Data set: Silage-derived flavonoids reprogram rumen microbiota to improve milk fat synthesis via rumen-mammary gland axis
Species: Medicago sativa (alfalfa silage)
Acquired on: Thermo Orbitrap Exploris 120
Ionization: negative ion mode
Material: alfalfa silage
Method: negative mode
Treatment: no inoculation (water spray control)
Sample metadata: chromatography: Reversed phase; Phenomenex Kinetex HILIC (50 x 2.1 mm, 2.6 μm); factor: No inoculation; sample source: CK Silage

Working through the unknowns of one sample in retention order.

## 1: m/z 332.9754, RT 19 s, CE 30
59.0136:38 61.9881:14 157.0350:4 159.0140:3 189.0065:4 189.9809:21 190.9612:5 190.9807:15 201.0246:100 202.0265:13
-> Low-mass fragments fit 59.0136 C2H3O2-. Ranked ion formulas (unconfirmed): C11H10ClN2O4S2-, score 0.12. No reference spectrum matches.

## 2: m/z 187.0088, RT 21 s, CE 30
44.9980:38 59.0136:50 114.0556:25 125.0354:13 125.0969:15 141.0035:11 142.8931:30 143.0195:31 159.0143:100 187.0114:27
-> Mass differences fit CO to 159.0143, CO2 to 143.0195, CH2O2 to 141.0035. No formula scored well. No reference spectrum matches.

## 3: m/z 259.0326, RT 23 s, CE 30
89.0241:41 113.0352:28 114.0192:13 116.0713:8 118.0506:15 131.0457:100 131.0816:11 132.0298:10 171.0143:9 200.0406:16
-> Low-mass fragments fit 118.0506 C4H8NO3-, 114.0192 C4H4NO3-, 113.0352 C4H5N2O2-, 89.0241 C3H5O3-. Commonly read as 89.0241 (lactate), though other structures fit. Ranked ion formulas (unconfirmed): C5H12N2O8P-, score 0.44. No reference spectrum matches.

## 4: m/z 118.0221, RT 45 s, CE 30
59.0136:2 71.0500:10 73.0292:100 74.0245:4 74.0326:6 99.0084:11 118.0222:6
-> [M-H]- of C4H6O4; best candidate, uncertain: Succinic acid, O=C(O)CCC(=O)O. The selected precursor is its M+1 isotope peak. Confidence 0.68.

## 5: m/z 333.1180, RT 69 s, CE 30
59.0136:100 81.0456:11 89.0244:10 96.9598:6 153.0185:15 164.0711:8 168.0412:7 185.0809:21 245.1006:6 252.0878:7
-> Ranked ion formulas (unconfirmed): C14H21O9-, score 0.61. The first would be C14H22O9 as [M-H]-. If C14H21O9-: peaks explained: 185.0809 C9H13O4-, 153.0185 C7H5O4-, 89.0244 C3H5O3-, 59.0136 C2H3O2-. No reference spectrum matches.

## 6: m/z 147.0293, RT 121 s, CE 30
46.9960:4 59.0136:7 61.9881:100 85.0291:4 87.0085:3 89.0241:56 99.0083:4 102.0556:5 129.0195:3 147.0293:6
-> Composition C5H7O5-; not identified further. Much of the strong signal is not assigned to this ion. The spectrum may be mixed.

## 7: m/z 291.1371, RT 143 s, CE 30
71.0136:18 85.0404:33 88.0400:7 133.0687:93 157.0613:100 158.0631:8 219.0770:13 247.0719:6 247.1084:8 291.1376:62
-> Ranked ion formulas (unconfirmed): C12H23N2O4S-, score 0.53. The first would be C12H24N2O4S as [M-H]-. If C12H23N2O4S-: assigned ions: 157.0613 C6H9N2O3-, 133.0687 C6H13OS-, 88.0400 C3H6NO2-, 85.0404 C3H5N2O-, 71.0136 C3H3O2-. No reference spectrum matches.

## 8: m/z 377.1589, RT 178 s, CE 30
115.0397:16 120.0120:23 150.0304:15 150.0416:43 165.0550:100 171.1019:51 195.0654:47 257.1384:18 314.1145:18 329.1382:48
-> [M-H]- of C20H26O7; best candidate, uncertain: 4,7,9,9'-Tetrahydroxy-3,3'-dimethoxy-8-O-4'-neolignan, COc1cc(C(O)C(CO)Oc2ccc(CCCO)cc2OC)ccc1O. Confidence 0.65.
Peak formulas, by exact mass: 115.0397: C5H7O3-; 165.0550: C9H9O3-; 171.1019: C9H15O3-; 195.0654: C10H11O4- (loss of C10H14O3); 257.1384: C13H21O5- (loss of C7H4O2); 314.1145: C18H18O5-•; 329.1382: C19H21O5- (loss of CH4O2)
Candidates for C20H26O7 [M-H]-, with the chance of each: 4,7,9,9'-Tetrahydroxy-3,3'-dimethoxy-8-O-4'-neolignan, COc1cc(C(O)C(CO)Oc2ccc(CCCO)cc2OC)ccc1O (0.65); other (0.35)

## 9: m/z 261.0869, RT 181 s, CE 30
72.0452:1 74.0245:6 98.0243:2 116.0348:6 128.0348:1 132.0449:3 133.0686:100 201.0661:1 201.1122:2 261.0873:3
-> Ion formula probably C13H13N2O4-. This spectrum alone may not be enough to confirm it. Much of the strong signal is not assigned to this ion.

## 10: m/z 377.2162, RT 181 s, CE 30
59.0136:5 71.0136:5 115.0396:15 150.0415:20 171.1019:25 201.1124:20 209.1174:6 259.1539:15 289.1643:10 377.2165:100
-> Ion formula probably C18H33O8-. Confidence 0.59.
Peak formulas, by exact mass: 59.0136: C2H3O2-; 71.0136: C3H3O2-; 115.0396: C5H7O3-; 171.1019: C9H15O3-; 201.1124: C10H17O4- (loss of C8H16O4); 259.1539: C13H23O5- (loss of C5H10O3); 289.1643: C14H25O6- (loss of C4H8O2); 377.2165: precursor

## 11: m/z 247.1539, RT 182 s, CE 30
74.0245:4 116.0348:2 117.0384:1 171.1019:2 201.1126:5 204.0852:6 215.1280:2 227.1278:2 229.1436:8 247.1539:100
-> Composition C12H23O5-; not identified further.

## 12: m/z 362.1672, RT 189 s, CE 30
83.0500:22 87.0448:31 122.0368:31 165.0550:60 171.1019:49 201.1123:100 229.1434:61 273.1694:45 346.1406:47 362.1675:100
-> Likely Secoisolariciresinol, COc1cc(CC(CO)C(CO)Cc2ccc(O)c(OC)c2)ccc1O or a close isomer (C20H26O6, [M-H]-). The selected precursor is its M+1 isotope peak. Confidence 0.89. The spectrum may be mixed.

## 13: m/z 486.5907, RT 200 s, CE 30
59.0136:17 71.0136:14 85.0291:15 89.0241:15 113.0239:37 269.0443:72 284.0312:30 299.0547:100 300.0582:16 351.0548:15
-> Low-mass fragments fit 113.0239 C5H5O3-, 89.0241 C3H5O3-, 85.0291 C4H5O2-, 71.0136 C3H3O2-, 59.0136 C2H3O2-. Commonly read as 113.0239 (hexuronic acid or hexose fragment), 89.0241 (lactate), though other structures fit. No formula scored well. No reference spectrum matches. The spectrum may be mixed.

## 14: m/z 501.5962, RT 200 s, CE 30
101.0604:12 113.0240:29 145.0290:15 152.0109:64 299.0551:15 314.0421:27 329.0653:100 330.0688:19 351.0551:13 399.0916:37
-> Low-mass fragments fit 113.0240 C5H5O3-, 101.0604 C5H9O2-. Commonly read as 113.0240 (hexuronic acid or hexose fragment), though other structures fit. No formula scored well. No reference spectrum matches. The spectrum may be mixed.

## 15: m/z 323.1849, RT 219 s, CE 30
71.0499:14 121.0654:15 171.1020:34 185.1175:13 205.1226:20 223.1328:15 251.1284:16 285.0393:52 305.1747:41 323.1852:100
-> Composition C18H27O5-; not identified further. Confidence 1.00.
Peak formulas, by exact mass: 71.0499: C4H7O-; 121.0654: C8H9O-; 171.1020: C9H15O3- (loss of C9H12O2); 185.1175: C10H17O3- (loss of C8H10O2); 205.1226: C13H17O2- (loss of C5H10O3); 223.1328: C13H19O3- (loss of C5H8O2); 251.1284: C14H19O4- (loss of C4H8O); 305.1747: C18H25O4- (loss of H2O); 323.1852: precursor

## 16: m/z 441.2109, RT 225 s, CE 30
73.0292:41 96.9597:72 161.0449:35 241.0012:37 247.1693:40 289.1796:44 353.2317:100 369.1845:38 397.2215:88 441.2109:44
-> Mass differences fit CO2 to 397.2215. Low-mass fragments fit 161.0449 C6H9O5-, 73.0292 C3H5O2-. Commonly read as 161.0449 (hexose fragment), though other structures fit. No formula scored well. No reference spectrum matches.

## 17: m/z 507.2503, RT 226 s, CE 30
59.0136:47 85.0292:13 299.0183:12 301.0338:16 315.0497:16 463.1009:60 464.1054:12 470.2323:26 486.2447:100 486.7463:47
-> Low-mass fragments fit 85.0292 C4H5O2-, 59.0136 C2H3O2-. No formula scored well. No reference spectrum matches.

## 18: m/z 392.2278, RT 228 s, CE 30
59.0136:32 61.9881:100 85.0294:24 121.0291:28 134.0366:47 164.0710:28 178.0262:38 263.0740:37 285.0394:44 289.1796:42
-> Low-mass fragments fit 85.0294 C4H5O2-, 59.0136 C2H3O2-. No formula scored well. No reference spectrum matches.

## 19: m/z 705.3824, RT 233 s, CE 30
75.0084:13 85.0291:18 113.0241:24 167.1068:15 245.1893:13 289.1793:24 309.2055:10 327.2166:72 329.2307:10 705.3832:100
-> Ion formula probably C38H57O12-. Confidence 0.59.
Peak formulas, by exact mass: 75.0084: C2H3O3-; 85.0291: C4H5O2-; 113.0241: C5H5O3-; 167.1068: C10H15O2-; 245.1893: C17H25O-; 289.1793: C18H25O3-; 309.2055: C18H29O4-; 327.2166: C18H31O5-; 705.3832: precursor

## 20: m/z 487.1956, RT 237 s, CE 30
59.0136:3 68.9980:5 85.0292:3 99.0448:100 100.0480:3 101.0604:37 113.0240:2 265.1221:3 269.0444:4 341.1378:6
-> Ion C26H31O9-, likely [M-H]- of C26H32O9; structure open. Confidence 0.73.
Peak formulas, by exact mass: 68.9980: C3HO2-; 99.0448: C5H7O2-; 101.0604: C5H9O2-; 341.1378: C20H21O5- (loss of C6H10O4)

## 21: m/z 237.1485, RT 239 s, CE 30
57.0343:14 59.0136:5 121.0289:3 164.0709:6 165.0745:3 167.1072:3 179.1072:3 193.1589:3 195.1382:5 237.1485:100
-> Tentatively the lipid FA 14:3;O (C14H22O3, [M-H]-). Confidence 0.52.
Peak formulas, by exact mass: 57.0343: C3H5O- (loss of C11H16O2); 59.0136: C2H3O2- (loss of C12H18O); 121.0289: C7H5O2- (loss of C7H16O); 167.1072: C10H15O2- (loss of C4H6O); 179.1072: C11H15O2- (loss of C3H6O); 193.1589: C13H21O- (loss of CO2); 195.1382: C12H19O2- (loss of C2H2O); 237.1485: precursor

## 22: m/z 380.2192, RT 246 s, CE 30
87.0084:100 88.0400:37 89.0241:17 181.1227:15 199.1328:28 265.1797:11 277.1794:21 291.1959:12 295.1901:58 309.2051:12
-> Low-mass fragments fit 89.0241 C3H5O3-, 88.0400 C3H6NO2-, 87.0084 C3H3O3-. Commonly read as 89.0241 (lactate), though other structures fit. Ranked ion formulas (unconfirmed): C17H35NO6P-, score 0.30. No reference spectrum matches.

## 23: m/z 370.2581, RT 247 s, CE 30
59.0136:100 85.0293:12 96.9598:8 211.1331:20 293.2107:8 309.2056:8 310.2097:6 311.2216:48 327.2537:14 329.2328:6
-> Ion C20H36NO5-, likely [M-H]- of C20H37NO5; structure open. Confidence 0.84.
Peak formulas, by exact mass: 59.0136: C2H3O2-; 85.0293: C4H5O2-; 211.1331: C12H19O3- (loss of C8H17NO2); 293.2107: C18H29O3- (loss of C2H7NO2); 309.2056: C18H29O4- (loss of C2H7NO); 311.2216: C18H31O4- (loss of C2H5NO); 327.2537: C19H35O4- (loss of HNCO); 329.2328: C18H33O5- (loss of C2H3N)
Candidates for C20H37NO5 [M-H]-, with the chance of each: CC1C(O)CCC2CC(C(O)CCCCCCC(O)CC(=O)O)CCN21 (0.05); CC1NC(CC(CC=O)CCCCCCCC(O)CC(=O)O)CCC1O (0.05); 12-acetyloxy-8-carbamoylheptadecanoic acid, CCCCCC(CCCC(CCCCCCC(=O)O)C(N)=O)OC(C)=O (0.03); other (0.87)

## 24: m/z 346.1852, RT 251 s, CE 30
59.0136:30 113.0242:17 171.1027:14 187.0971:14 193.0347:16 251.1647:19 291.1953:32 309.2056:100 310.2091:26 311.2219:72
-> Ion C18H30ClO4-, likely [M+Cl]- of C18H30O4; structure open. The selected precursor is its M+1 isotope peak. Confidence 0.79.

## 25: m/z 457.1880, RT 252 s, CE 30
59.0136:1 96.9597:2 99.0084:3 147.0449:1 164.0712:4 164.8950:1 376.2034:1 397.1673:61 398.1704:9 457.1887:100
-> Ion formula probably C22H33O8S-. Confidence 0.51.
Peak formulas, by exact mass: 99.0084: C4H3O3-; 397.1673: C20H29O6S- (loss of C2H4O2); 457.1887: precursor

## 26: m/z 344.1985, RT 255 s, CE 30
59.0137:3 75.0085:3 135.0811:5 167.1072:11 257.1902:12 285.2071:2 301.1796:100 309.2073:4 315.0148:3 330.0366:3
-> Ion formula probably C18H31ClNO3-. Another ion of the same compound would help confirm this. Confidence 0.78.
Peak formulas, by exact mass: 135.0811: C9H11O-; 167.1072: C10H15O2- (loss of C8H16ClNO); 257.1902: C18H25O- (loss of H6ClNO2)

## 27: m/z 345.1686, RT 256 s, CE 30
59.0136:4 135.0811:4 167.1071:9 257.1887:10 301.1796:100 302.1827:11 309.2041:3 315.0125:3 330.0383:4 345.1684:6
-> Mass differences fit CO2 to 301.1796. Ranked ion formulas (unconfirmed): C20H25O5-, score 0.75. The first would be C20H26O5 as [M-H]-. If C20H25O5-: peaks explained: 301.1796 C19H25O3-, 167.1071 C10H15O2-, 59.0136 C2H3O2-. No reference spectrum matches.

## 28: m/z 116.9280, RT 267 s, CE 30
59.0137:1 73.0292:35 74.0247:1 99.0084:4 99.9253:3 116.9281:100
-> No formula scored well. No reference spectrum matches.

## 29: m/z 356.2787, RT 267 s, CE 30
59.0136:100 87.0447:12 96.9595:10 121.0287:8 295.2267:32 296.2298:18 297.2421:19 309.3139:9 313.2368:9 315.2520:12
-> Ion formula probably C20H38NO4-. Confidence 0.58.
Peak formulas, by exact mass: 59.0136: C2H3O2-; 87.0447: C4H7O2-; 121.0287: C7H5O2-; 295.2267: C18H31O3- (loss of C2H7NO); 297.2421: C18H33O3- (loss of C2H5NO); 313.2368: C18H33O4- (loss of C2H5N); 315.2520: C18H35O4- (loss of C2H3N)

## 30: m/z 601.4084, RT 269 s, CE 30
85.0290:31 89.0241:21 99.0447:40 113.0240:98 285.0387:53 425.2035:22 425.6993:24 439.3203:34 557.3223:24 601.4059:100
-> Ion formula probably C36H57O7-. Another ion of the same compound would help confirm this. Confidence 0.87.
Peak formulas, by exact mass: 85.0290: C4H5O2-; 89.0241: C3H5O3-; 99.0447: C5H7O2-; 113.0240: C5H5O3-; 439.3203: C29H43O3- (loss of C7H14O4); 601.4059: precursor

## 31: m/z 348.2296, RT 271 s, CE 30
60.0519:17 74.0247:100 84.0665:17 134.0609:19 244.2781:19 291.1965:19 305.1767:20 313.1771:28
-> [M+Cl]- of C18H35NO3; a weak lead is N-palmitoylglycine, CCCCCCCCCCCCCCCC(=O)NCC(=O)O or something close to it.

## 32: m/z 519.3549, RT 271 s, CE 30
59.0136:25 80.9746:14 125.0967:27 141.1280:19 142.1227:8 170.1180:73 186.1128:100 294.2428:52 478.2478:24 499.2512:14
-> Low-mass fragments fit 170.1180 C9H16NO2-, 142.1227 C8H16NO-, 141.1280 C9H17O-, 125.0967 C8H13O-, 59.0136 C2H3O2-. Ranked ion formulas (unconfirmed): C27H52ClN2O5-, score 0.11. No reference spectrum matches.

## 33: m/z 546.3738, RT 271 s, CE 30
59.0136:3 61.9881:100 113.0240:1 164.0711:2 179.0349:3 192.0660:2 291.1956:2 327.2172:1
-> Ranked ion formulas (unconfirmed): C27H52N3O8-, score 0.69. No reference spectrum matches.

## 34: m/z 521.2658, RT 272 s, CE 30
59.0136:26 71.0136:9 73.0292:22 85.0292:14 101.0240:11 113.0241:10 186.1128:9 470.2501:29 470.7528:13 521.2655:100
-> Low-mass fragments fit 113.0241 C5H5O3-, 101.0240 C4H5O3-, 85.0292 C4H5O2-, 73.0292 C3H5O2-, 71.0136 C3H3O2-, 59.0136 C2H3O2-. Commonly read as 113.0241 (hexuronic acid or hexose fragment), though other structures fit. No formula scored well. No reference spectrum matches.
